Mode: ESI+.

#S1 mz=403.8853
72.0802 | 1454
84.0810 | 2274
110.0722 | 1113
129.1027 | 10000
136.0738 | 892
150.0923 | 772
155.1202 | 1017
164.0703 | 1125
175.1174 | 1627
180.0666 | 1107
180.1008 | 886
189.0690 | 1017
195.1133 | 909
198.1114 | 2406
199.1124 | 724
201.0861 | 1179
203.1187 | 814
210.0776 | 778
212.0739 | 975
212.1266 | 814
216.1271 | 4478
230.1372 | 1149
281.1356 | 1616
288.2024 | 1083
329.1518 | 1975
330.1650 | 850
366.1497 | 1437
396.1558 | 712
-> Small ions: 129.1027 C6H13N2O+, 84.0810 C5H10N+, 72.0802 C4H10N+. Possible markers: 84.0810 (lysine or pipecolate immonium). No confident formula. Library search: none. Retention time: 177 s.

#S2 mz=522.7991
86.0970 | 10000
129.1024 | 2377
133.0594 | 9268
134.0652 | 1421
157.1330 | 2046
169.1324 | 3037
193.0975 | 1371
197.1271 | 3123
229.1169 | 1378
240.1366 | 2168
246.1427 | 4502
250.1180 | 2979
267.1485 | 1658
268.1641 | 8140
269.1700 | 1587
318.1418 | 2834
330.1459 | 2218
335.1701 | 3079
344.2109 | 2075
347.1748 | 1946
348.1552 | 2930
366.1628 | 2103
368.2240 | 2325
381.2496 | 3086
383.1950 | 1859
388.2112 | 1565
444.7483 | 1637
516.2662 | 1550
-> Small ions: 129.1024 C6H13N2O+, 86.0970 C5H12N+. Possible markers: 86.0970 (leucine or isoleucine immonium). No confident formula. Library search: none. Retention time: 204 s.

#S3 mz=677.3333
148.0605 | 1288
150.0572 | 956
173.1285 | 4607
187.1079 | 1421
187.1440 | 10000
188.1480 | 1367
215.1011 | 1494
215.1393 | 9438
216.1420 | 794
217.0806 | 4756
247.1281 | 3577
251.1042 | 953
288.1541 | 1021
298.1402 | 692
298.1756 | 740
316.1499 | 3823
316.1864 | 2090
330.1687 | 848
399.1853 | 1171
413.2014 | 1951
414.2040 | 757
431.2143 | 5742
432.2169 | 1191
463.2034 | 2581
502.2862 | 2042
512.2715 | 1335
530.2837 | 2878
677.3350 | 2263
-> Small ions: 173.1285 C8H17N2O2+, 148.0605 C5H10NO4+. No confident formula. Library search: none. Retention time: 184 s.

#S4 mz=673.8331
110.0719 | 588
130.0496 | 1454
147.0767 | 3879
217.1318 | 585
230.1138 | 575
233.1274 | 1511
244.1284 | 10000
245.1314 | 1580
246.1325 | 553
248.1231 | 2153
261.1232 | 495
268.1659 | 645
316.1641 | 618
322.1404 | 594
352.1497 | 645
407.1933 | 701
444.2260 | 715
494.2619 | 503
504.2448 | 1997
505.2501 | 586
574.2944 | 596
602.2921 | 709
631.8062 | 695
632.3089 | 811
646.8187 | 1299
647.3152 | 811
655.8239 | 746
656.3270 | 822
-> Small ions: 147.0767 C5H11N2O3+, 130.0496 C5H8NO3+. No confident formula. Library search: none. Retention time: 191 s.

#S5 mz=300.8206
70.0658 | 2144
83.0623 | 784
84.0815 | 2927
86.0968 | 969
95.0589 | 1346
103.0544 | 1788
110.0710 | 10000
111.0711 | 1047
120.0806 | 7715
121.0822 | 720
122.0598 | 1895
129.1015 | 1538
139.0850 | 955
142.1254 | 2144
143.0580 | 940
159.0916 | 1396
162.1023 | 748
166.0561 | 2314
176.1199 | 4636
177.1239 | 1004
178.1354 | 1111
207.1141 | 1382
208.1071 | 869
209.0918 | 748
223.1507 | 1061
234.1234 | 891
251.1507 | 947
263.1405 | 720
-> Small ions: 86.0968 C5H12N+. No confident formula. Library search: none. Retention time: 194 s.

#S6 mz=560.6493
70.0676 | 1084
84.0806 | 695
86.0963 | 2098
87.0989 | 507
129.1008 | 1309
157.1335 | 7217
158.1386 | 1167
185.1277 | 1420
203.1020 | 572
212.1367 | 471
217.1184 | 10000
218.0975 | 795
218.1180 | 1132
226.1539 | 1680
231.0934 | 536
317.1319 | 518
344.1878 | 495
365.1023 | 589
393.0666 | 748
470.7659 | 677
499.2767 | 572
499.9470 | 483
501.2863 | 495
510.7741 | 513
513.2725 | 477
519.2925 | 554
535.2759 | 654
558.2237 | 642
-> Small ions: 157.1335 C8H17N2O+, 86.0963 C5H12N+, 84.0806 C5H10N+. Possible markers: 86.0963 (leucine or isoleucine immonium). No confident formula. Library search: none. Retention time: 175 s.

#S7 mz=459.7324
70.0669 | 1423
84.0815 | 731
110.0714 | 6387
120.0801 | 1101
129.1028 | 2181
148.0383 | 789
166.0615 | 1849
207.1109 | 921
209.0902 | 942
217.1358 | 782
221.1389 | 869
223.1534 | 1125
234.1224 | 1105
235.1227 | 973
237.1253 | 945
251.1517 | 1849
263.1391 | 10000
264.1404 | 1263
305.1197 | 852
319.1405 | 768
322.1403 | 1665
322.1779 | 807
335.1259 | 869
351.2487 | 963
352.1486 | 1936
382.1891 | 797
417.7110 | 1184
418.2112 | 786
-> Small ions: 129.1028 C6H13N2O+, 110.0714 C5H8N3+. Possible markers: 110.0714 (histidine immonium). No confident formula. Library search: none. Retention time: 194 s.

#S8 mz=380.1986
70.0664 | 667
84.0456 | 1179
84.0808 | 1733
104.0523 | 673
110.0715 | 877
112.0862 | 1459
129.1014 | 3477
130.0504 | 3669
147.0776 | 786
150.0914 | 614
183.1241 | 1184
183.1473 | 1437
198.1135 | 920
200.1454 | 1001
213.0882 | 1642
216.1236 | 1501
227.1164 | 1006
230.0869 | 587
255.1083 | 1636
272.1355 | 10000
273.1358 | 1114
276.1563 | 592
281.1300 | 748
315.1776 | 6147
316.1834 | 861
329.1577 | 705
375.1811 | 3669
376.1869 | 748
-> Small ions: 150.0914 C9H12NO+, 130.0504 C5H8NO3+, 110.0715 C5H8N3+, 84.0808 C5H10N+. Possible markers: 84.0808 (lysine or pipecolate immonium). No confident formula. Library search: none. Retention time: 166 s.

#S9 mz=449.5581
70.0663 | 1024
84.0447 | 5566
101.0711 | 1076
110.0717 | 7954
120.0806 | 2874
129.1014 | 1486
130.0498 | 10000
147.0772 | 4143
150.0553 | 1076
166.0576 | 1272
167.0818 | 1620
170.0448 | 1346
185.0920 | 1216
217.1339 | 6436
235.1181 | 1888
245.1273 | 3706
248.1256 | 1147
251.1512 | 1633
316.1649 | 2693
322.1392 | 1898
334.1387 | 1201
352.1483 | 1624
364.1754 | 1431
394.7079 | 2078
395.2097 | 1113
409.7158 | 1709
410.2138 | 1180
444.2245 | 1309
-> Small ions: 170.0448 C7H8NO4+, 167.0818 C8H11N2O2+, 130.0498 C5H8NO3+, 120.0806 C8H10N+, 101.0711 C4H9N2O+, 84.0447 C4H6NO+. Possible markers: 120.0806 (phenylalanine immonium), 84.0447 (glutamate or glutamine fragment). No confident formula. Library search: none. Retention time: 191 s.

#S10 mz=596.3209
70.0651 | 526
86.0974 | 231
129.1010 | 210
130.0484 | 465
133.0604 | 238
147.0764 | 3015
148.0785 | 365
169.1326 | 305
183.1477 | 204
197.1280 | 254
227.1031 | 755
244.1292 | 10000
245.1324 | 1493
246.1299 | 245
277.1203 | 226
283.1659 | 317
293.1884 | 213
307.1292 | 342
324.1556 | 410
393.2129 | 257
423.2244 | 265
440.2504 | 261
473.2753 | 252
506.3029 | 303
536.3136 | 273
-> Small ions: 147.0764 C5H11N2O3+, 70.0651 C4H8N+. No confident formula. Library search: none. Retention time: 206 s.

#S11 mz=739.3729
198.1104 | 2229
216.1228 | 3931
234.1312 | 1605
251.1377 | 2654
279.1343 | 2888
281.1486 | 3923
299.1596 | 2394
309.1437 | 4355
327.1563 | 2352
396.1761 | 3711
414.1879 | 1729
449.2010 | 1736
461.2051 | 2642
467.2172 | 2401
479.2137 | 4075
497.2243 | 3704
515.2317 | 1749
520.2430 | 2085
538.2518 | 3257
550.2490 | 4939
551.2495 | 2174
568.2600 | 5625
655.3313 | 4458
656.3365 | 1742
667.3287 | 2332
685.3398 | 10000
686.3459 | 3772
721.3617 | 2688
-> Mass differences fit H2O to 721.3617, 3 H2O to 685.3398. No confident formula. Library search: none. Retention time: 79 s.

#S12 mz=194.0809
91.0548 | 10000 [C7H7+ (C3H5NO3 lost)]
92.0576 | 717
107.0511 | 1354
110.0711 | 660
110.9745 | 1666
123.0414 | 479
128.9860 | 1006
135.0452 | 1743
138.0661 | 1927
146.9944 | 888
161.0129 | 536
165.0076 | 646
179.0214 | 375
189.0393 | 570
-> Ion formula probably C10H12NO3+. The call may need more than this one scan. Confidence 0.83. Retention time: 125 s.

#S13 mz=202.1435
70.0663 | 1416
82.0655 | 594 [C5H8N+ (C5H12O3 lost)]
84.0823 | 586
85.0284 | 476 [C4H5O2+ (C6H15NO lost)]
85.0896 | 800
86.0607 | 232
86.0952 | 203
87.0663 | 534
96.0809 | 552 [C6H10N+ (C4H10O3 lost)]
98.0966 | 393
100.0770 | 627
108.0819 | 258
109.0873 | 234
114.0943 | 328
128.1427 | 508 [C8H18N+ (C2H2O3 lost)]
128.9860 | 240
136.1091 | 378
138.1278 | 1531 [C9H16N+ (CH2O2 + H2O lost)]
156.1383 | 10000 [C9H18NO+ (CH2O2 lost)]
157.1409 | 971
-> Ion formula probably C10H20NO3+. The call may need more than this one scan. Confidence 0.57. Retention time: 29 s.
Chance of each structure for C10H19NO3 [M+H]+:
- CC(=O)C(C)NC(CC(C)C)C(=O)O (in silico), p=9%
- 4-methyl-2-(2-oxobutylamino)pentanoic acid, CCC(=O)CNC(CC(C)C)C(=O)O, p=4%
- something else, p=87%

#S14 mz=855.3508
187.1445 | 1614 [C9H19N2O2+]
215.1395 | 1669 [C10H19N2O3+]
217.1176 | 6299
218.1223 | 684
286.1717 | 751
299.1353 | 1412
327.1299 | 5918
328.1314 | 1093
355.2001 | 994
365.1083 | 674
410.1610 | 693
412.2196 | 1237
425.1080 | 1263
428.1803 | 814
510.1917 | 674
513.2683 | 2656
523.2573 | 2054
541.2620 | 10000
542.2661 | 2986
543.2426 | 2810
544.2449 | 868
611.2437 | 2126
621.2189 | 679
639.2379 | 8760
640.2421 | 3616
641.2366 | 1196
757.3737 | 2686 [C32H53N8O13+ (H3PO4 lost)]
855.3458 | 8081 [C32H56N8O17P+ (precursor)]
-> Ion formula probably C32H56N8O17P+. Confidence 0.58. Retention time: 165 s.

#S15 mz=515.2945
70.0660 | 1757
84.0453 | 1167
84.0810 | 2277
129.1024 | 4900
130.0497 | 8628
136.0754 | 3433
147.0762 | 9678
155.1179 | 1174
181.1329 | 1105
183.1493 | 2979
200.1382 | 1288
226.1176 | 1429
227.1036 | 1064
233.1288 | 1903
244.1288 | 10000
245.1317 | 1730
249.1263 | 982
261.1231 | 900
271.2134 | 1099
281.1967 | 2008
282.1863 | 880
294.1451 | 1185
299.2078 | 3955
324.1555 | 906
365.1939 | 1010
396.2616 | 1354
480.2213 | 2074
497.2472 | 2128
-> Small ions: 155.1179 C8H15N2O+, 147.0762 C5H11N2O3+, 136.0754 C8H10NO+, 130.0497 C5H8NO3+, 129.1024 C6H13N2O+, 84.0810 C5H10N+. Possible markers: 136.0754 (tyrosine immonium), 84.0810 (lysine or pipecolate immonium). No confident formula. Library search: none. Retention time: 206 s.

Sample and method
Source given for the study: food metagenome
MS platform: maXis
Study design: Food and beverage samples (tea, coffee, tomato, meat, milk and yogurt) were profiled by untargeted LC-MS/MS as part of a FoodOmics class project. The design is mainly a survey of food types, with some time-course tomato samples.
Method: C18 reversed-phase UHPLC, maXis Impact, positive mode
Material: yogurt
Extract: ethanol
Data set: Sytem wide MS class 2018 FoodOmics - Full
Accession: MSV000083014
